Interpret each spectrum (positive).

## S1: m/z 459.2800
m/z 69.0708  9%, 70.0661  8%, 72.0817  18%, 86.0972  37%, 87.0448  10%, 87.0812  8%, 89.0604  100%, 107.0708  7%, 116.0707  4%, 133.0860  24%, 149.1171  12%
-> Fragments with one fitting formula: 107.0708 C4H11O3+, 89.0604 C4H9O2+, 87.0812 C5H11O+, 87.0448 C4H7O2+, 86.0972 C5H12N+, 72.0817 C4H10N+, 69.0708 C5H9+. Commonly read as 89.0604 (polyethylene glycol unit), 86.0972 (leucine or isoleucine immonium), though other structures fit. RT = 3.6 min

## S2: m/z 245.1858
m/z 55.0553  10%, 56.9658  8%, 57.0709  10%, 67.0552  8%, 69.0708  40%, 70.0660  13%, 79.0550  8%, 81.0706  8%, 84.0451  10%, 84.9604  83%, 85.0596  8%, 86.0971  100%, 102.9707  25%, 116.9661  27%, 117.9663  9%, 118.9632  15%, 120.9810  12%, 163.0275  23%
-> Best ion formula, uncertain: C12H25N2O3+. Much of the strong signal is not assigned to this ion. RT = 3.8 min

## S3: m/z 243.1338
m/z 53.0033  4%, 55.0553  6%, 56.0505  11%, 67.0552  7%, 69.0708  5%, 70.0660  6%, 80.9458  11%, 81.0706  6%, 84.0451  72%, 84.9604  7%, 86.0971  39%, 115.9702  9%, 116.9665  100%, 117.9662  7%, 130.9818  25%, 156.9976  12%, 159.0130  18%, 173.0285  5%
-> Ion C11H19N2O4+, likely [M+H]+ of C11H18N2O4; structure open. Much of the strong signal is not assigned to this ion. RT = 3.7 min

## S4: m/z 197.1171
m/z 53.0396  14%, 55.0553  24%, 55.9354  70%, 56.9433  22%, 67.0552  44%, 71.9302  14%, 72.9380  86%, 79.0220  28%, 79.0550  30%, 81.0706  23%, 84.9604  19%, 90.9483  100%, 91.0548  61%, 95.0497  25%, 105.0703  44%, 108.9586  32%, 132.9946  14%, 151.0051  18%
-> Ion C11H17O3+, likely [M+H]+ of C11H16O3; structure open. Much of the strong signal is not assigned to this ion. RT = 3.6 min

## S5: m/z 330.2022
m/z 55.9354  17%, 56.0505  16% [C3H6N+], 57.0709  27% [C4H9+], 70.0660  81% [C4H8N+], 71.0864  16% [C5H11+], 72.0816  27% [C4H10N+], 74.0609  43% [C3H8NO+], 81.0706  15% [C6H9+], 84.0451  17% [C4H6NO+], 86.0971  100% [C5H12N+], 90.9483  18%, 95.0862  16% [C7H11+], 98.9847  29%, 101.0714  39% [C4H9N2O+], 116.0709  76% [C5H10NO2+], 142.1225  20% [C8H16NO+], 186.9354  18%, 187.1438  24%
-> Best ion formula, uncertain: C15H28N3O5+. Confidence 0.58. RT = 3.7 min.
Ranked candidates for C15H27N3O5 [M+H]+: 0.14 Thr-Ile-Pro, CCC(C)C(NC(=O)C(N)C(C)O)C(=O)N1CCCC1C(=O)O; 0.09 Ile-Thr-Pro, CCC(C)C(N)C(=O)NC(C(=O)N1CCCC1C(=O)O)C(C)O; 0.08 Leu-Thr-Pro, CC(C)CC(N)C(=O)NC(C(=O)N1CCCC1C(=O)O)C(C)O; 0.08 Thr-Leu-Pro, CC(C)CC(NC(=O)C(N)C(C)O)C(=O)N1CCCC1C(=O)O; 0.61 not listed

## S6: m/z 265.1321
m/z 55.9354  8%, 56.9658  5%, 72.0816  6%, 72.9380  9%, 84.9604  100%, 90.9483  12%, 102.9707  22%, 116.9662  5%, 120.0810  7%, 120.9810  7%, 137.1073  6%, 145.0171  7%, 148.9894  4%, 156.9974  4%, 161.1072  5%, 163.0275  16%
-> Fragments with one fitting formula: 120.0810 C8H10N+, 72.0816 C4H10N+. RT = 3.7 min

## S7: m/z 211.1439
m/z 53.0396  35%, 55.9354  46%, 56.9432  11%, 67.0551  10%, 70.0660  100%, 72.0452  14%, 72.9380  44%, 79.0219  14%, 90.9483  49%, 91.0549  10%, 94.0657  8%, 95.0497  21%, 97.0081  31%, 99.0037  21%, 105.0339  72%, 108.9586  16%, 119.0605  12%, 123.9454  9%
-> The ion is C11H19N2O2+. Much of the strong signal is not assigned to this ion. RT = 3.7 min

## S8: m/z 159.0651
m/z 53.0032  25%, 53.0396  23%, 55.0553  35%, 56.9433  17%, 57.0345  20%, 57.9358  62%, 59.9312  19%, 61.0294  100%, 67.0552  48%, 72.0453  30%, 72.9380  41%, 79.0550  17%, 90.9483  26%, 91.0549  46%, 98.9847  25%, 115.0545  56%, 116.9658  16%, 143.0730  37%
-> Best ion formula, uncertain: C7H11O4+. Possibly formed in the source. Much of the strong signal is not assigned to this ion. RT = 3.7 min

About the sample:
Sample origin: Desmonostoc muscorum
Mass spectrometer: Q Exactive Focus
Preparation in this study: SPE fractionation with n-hexane, ethyl acetate and methanol; analysed on a Q Exactive Focus.
Material: cyanobacterial biomass extract
Strain: LEGE 12446
Method: Q Exactive Focus
Study: Desmonostoc muscorum LEGE 12446
MassIVE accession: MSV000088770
